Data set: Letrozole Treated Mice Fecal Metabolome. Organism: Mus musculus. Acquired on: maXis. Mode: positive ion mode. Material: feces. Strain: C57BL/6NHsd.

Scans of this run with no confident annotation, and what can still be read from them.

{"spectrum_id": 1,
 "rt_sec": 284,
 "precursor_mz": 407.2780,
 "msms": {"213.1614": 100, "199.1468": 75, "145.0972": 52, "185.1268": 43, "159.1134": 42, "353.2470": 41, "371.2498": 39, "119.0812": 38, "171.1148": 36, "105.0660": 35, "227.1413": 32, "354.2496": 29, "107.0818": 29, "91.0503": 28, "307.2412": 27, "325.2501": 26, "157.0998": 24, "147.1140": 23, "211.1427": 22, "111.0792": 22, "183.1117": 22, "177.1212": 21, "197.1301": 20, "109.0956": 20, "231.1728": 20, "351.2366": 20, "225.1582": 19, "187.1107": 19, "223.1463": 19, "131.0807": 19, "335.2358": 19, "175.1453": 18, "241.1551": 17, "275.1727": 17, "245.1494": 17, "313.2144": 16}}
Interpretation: The ion is C24H39O5+. Much of the strong signal is not assigned to this ion.

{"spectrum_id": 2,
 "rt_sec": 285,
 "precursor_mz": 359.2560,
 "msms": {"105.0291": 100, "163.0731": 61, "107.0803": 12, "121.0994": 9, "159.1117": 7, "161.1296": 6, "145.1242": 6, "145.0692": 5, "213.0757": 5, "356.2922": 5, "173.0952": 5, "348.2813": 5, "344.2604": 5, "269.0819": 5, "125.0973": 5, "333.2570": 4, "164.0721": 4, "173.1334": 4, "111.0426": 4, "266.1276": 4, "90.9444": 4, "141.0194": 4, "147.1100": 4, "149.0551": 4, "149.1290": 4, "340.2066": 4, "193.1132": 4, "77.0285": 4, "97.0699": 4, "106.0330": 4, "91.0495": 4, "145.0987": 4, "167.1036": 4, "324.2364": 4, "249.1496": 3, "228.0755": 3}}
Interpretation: Tentative composition C23H35O3+. Much of the strong signal is not assigned to this ion.

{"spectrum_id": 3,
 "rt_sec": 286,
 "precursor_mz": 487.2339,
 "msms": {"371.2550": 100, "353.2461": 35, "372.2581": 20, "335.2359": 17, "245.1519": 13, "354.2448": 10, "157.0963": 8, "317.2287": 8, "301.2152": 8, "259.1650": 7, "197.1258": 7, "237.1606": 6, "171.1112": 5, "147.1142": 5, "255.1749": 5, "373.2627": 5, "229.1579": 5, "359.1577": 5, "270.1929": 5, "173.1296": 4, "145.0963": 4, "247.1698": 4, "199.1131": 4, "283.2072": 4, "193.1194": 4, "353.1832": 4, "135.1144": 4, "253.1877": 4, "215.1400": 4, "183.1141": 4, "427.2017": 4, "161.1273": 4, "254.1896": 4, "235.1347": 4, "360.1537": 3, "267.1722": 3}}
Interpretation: Tentative composition C24H39O8S+. Likely class: Steroids and steroid derivatives.
Candidates for C24H38O8S [M+H]+, with the chance of each: CC(CCC(=O)O)C1CCC2C3C(OS(=O)(=O)O)CC4CC(=O)CCC4(C)C3CC(O)C12C, p=34% | CC(CCC(=O)O)C1CCC2C3C(O)C=C4CC(OS(=O)(=O)O)CCC4(C)C3CC(O)C12C (in silico), p=3% | something else, p=63%
Peak assignments: m/z 371.2550 C21H39O3S+ | m/z 353.2461 C21H37O2S+ | m/z 335.2359 C21H35OS+ | m/z 317.2287 C17H33O5+ | m/z 301.2152 C17H33O2S+ | m/z 283.2072 C17H31OS+ | m/z 259.1650 C17H23O2+ | m/z 255.1749 C15H27OS+ | m/z 247.1698 C13H27O2S+ | m/z 245.1519 C16H21O2+ | m/z 237.1606 C18H21+ | m/z 199.1131 C11H19OS+ | m/z 193.1194 C12H17O2+ | m/z 173.1296 C13H17+ | m/z 147.1142 C11H15+

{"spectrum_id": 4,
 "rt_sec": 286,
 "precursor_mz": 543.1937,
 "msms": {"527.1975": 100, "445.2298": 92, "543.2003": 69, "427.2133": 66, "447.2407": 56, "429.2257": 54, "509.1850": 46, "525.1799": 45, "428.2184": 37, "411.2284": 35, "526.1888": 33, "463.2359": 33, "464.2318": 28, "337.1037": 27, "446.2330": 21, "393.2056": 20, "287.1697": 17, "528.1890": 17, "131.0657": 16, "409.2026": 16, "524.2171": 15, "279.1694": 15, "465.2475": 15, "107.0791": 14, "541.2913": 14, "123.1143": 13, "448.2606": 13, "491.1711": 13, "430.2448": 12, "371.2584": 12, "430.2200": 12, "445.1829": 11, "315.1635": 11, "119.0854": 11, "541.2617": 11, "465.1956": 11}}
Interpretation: Mass differences fit H2O to 525.1799, SO3 to 463.2359.

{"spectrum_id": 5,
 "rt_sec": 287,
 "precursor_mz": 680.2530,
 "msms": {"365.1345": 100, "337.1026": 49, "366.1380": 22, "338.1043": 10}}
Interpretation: Ranked ion formulas (unconfirmed): C32H42NO15+, score 0.40.

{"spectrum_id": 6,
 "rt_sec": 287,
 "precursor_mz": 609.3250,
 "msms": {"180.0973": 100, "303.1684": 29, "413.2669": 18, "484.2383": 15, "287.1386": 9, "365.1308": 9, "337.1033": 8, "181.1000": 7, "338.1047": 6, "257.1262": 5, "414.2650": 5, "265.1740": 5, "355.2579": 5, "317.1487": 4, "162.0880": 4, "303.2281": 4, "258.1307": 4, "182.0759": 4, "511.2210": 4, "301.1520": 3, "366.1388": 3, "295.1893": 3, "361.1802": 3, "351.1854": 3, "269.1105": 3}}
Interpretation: Likely formula C33H44N4O7 ([M+H]+, ion C33H45N4O7+). Likely class: Tetrapyrroles and derivatives. This scan alone may not settle the call.
Candidates for C33H44N4O7 [M+H]+, with the chance of each: CCC1=C(C)C(Cc2[nH]c(Cc3[nH]c(CC4NC(=O)C(C)=C4CCO)c(C)c3CCC(=O)O)c(CCC(=O)O)c2C)NC1=O, p=25% | CC=C1C(=O)NC(Cc2[nH]c(Cc3[nH]c(=CC4NC(=O)C(C)C4CC)c(=CO)c3CCC(=O)O)c(CCC(=O)O)c2C)C1C, p=3% | CCC1C(=O)NC(Cc2[nH]c(Cc3[nH]c(C=C4NC(=O)C(C)C4CC)c(C)c3CCC(=O)O)c(CCC(=O)O)c2C)C1=CO, p=3% | something else, p=69%
Peak assignments: m/z 484.2383 C26H34N3O6+ | m/z 365.1308 C17H21N2O7+ | m/z 337.1033 C20H17O5+ | m/z 303.1684 C17H23N2O3+ | m/z 265.1740 C11H25N2O5+ | m/z 257.1262 C15H17N2O2+

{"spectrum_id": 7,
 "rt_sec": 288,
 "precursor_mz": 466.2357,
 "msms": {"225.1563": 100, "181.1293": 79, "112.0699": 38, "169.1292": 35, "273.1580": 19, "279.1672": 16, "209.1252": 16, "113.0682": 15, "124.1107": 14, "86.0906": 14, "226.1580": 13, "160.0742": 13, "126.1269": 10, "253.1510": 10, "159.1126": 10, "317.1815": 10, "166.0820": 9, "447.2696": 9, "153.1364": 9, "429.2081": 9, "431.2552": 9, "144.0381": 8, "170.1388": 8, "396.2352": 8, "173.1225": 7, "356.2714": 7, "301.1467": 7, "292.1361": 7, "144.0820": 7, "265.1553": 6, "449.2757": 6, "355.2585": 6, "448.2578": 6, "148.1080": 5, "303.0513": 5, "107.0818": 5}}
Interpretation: Likely formula C23H35N3O5S ([M+H]+, ion C23H36N3O5S+).

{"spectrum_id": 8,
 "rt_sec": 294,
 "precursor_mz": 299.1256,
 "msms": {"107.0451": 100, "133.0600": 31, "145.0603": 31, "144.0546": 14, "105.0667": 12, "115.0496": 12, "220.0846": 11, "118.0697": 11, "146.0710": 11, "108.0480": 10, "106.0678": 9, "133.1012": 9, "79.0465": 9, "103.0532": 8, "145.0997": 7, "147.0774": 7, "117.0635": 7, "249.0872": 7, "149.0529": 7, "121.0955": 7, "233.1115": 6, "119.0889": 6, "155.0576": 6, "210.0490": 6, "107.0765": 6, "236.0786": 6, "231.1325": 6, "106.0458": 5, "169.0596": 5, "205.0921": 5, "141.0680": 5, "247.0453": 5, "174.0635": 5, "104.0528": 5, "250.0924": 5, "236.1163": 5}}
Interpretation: Tentative composition C18H19O4+. Much of the strong signal is not assigned to this ion.
